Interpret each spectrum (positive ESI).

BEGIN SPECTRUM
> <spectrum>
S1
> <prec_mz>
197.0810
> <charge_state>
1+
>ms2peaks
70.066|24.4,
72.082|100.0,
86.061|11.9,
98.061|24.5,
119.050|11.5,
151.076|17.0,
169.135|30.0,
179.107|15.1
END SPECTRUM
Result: Neutral losses: CH2O2 to 151.076. By mass alone: 151.076 C9H11O2+, 86.061 C4H8NO+. No formula scored well. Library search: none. It comes off at 0.4 min.

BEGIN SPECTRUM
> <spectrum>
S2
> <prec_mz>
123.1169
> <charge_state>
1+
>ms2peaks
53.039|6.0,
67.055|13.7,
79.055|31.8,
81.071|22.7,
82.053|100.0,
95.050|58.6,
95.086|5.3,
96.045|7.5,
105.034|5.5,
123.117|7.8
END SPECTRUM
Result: The ion is C9H15+. Some main peaks are unassigned, so the spectrum may be mixed. It comes off at 0.1 min.

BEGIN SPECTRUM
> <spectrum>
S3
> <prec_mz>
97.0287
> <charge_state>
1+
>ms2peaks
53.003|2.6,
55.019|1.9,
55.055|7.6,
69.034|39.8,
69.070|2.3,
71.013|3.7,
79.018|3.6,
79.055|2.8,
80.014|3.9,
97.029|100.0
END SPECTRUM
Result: Ion C5H5O2+, likely [M+H]+ of C5H4O2; structure open. Confidence 0.86. It comes off at 0.0 min.
Candidates for C5H4O2 [M+H]+, with the chance of each: 4-Pyrone, O=c1ccocc1: 7% | 4-Cyclopentene-1,3-dione, O=C1C=CC(=O)C1: 4% | 2-Pyrone, O=c1cccco1: 4% | C#CC(=O)C=CO (in silico): 3% | none of these: 82%
Annotated peaks: 53.003 = C3HO+ (C2H4O lost) | 55.019 = C3H3O+ (C2H2O lost) | 69.034 = C4H5O+ (CO lost) | 71.013 = C3H3O2+ (C2H2 lost) | 79.018 = C5H3O+ (H2O lost) | 97.029 = C5H5O2+ (precursor)

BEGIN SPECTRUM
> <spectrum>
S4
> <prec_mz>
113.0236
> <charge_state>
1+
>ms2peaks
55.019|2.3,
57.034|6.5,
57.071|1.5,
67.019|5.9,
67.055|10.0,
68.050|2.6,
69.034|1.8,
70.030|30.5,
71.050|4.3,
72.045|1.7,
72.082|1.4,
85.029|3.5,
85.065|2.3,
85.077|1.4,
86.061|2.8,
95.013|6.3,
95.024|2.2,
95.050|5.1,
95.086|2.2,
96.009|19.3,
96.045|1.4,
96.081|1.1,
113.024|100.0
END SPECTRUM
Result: The ion is C5H5O3+. Possibly formed in the source. It comes off at 0.4 min.

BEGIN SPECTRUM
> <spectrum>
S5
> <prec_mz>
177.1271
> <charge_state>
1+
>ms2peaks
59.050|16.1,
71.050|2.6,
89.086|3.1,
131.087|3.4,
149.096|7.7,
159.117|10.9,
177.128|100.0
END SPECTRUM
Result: Ion C12H17O+, likely [M+H]+ of C12H16O; structure open. Confidence 0.82. It comes off at 0.0 min.
Annotated peaks: 59.050 = C3H7O+ | 71.050 = C4H7O+ | 149.096 = C10H13O+ (C2H4 lost) | 159.117 = C12H15+ (H2O lost) | 177.128 = C12H17O+ (precursor)

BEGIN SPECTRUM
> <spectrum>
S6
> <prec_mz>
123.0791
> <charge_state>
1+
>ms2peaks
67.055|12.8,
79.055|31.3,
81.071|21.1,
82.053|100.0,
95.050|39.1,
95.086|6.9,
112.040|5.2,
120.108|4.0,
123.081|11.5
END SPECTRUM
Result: The ion is C8H11O+. Confidence 0.92. It comes off at 0.0 min.
Annotated peaks: 67.055 = C5H7+ (C3H4O lost) | 79.055 = C6H7+ (C2H4O lost) | 81.071 = C6H9+ (C2H2O lost) | 95.050 = C6H7O+ (C2H4 lost) | 95.086 = C7H11+ (CO lost) | 123.081 = C8H11O+ (precursor)

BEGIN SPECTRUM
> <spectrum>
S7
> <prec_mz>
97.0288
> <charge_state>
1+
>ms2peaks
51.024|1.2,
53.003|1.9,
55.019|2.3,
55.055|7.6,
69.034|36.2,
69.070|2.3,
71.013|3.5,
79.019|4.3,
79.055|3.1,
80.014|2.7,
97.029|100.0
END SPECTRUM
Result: Ion C5H5O2+, likely [M+H]+ of C5H4O2; structure open. Confidence 0.86. It comes off at 0.4 min.
Candidates for C5H4O2 [M+H]+, with the chance of each: 4-Pyrone, O=c1ccocc1: 7% | 4-Cyclopentene-1,3-dione, O=C1C=CC(=O)C1: 4% | 2-Pyrone, O=c1cccco1: 4% | C#CC(=O)C=CO (in silico): 3% | none of these: 82%
Annotated peaks: 53.003 = C3HO+ (C2H4O lost) | 55.019 = C3H3O+ (C2H2O lost) | 69.034 = C4H5O+ (CO lost) | 71.013 = C3H3O2+ (C2H2 lost) | 79.019 = C5H3O+ (H2O lost) | 97.029 = C5H5O2+ (precursor)

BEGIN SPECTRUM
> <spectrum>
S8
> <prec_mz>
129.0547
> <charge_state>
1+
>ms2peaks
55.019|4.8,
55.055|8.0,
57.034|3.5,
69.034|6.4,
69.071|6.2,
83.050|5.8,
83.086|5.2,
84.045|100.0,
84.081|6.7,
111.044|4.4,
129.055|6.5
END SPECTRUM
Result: The ion is C6H9O3+. Some main peaks are unassigned, so the spectrum may be mixed. It comes off at 0.4 min.

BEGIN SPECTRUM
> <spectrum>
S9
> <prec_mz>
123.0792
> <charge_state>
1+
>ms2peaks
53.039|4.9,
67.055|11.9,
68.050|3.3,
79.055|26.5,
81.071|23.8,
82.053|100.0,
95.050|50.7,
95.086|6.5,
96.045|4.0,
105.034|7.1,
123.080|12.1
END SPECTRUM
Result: The ion is C8H11O+. Confidence 0.92. It comes off at 0.4 min.
Annotated peaks: 53.039 = C4H5+ (C4H6O lost) | 67.055 = C5H7+ (C3H4O lost) | 79.055 = C6H7+ (C2H4O lost) | 81.071 = C6H9+ (C2H2O lost) | 95.050 = C6H7O+ (C2H4 lost) | 95.086 = C7H11+ (CO lost) | 123.080 = C8H11O+ (precursor)

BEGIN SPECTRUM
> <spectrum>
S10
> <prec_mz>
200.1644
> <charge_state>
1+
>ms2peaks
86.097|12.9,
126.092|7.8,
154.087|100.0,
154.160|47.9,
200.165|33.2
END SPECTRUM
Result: The ion is C11H22NO2+. It comes off at 0.4 min.

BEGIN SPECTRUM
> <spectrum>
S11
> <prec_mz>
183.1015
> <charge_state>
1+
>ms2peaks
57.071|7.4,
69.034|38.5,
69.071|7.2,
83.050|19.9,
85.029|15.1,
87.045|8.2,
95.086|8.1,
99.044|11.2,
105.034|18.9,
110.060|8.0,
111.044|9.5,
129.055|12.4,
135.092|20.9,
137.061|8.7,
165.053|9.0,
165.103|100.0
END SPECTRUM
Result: The ion is C10H15O3+. It comes off at 0.1 min.

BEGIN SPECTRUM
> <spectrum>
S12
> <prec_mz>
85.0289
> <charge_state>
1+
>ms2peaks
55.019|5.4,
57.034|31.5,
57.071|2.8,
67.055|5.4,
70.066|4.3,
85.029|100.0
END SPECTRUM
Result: Neutral losses: CO to 57.034, CH2O to 55.019. By mass alone: 55.019 C3H3O+. No formula scored well. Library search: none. It comes off at 0.0 min.

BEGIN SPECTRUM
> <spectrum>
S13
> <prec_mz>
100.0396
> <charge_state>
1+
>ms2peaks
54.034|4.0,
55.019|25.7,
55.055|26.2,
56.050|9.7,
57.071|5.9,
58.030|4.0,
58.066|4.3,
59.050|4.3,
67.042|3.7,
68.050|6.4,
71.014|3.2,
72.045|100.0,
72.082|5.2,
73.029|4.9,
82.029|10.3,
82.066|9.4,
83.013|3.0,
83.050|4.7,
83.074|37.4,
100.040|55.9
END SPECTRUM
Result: [M+H]+ of C4H5NO2; best candidate, uncertain: Succinimide, O=C1CCC(=O)N1. Confidence 0.55. It comes off at 0.0 min.
Candidates for C4H5NO2 [M+H]+, with the chance of each: Succinimide, O=C1CCC(=O)N1: 55% | 5-iminooxolan-2-one, N=C1CCC(=O)O1: 12% | none of these: 33%
Annotated peaks: 55.019 = C3H3O+ (CH3NO lost) | 56.050 = C3H6N+ (CO2 lost) | 72.045 = C3H6NO+ (CO lost) | 73.029 = C3H5O2+ (HCN lost) | 82.029 = C4H4NO+ (H2O lost) | 100.040 = C4H6NO2+ (precursor)

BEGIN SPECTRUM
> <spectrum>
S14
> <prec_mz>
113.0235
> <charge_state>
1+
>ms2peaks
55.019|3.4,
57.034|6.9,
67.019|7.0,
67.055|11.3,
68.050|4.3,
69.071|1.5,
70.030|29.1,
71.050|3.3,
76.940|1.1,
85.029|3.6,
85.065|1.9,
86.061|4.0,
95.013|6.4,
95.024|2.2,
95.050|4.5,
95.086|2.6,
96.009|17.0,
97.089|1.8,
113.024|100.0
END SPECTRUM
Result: Best ion formula, uncertain: C5H5O3+. It comes off at 0.0 min.

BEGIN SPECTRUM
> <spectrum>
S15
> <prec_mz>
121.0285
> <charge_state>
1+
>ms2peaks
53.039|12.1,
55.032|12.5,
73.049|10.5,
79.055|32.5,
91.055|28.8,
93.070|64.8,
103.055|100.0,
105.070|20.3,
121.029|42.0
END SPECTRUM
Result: The ion is C7H5O2+. It comes off at 0.2 min.

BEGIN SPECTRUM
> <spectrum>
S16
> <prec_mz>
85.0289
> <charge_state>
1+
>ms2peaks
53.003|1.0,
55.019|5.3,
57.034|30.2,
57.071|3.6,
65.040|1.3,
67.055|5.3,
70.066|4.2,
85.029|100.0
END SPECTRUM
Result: Neutral losses: CO to 57.034, CH2O to 55.019. No formula scored well. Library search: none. It comes off at 0.4 min.

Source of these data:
Source given for the study: cereal vinegar sediment (food)
MS platform: Q Exactive HF-X
This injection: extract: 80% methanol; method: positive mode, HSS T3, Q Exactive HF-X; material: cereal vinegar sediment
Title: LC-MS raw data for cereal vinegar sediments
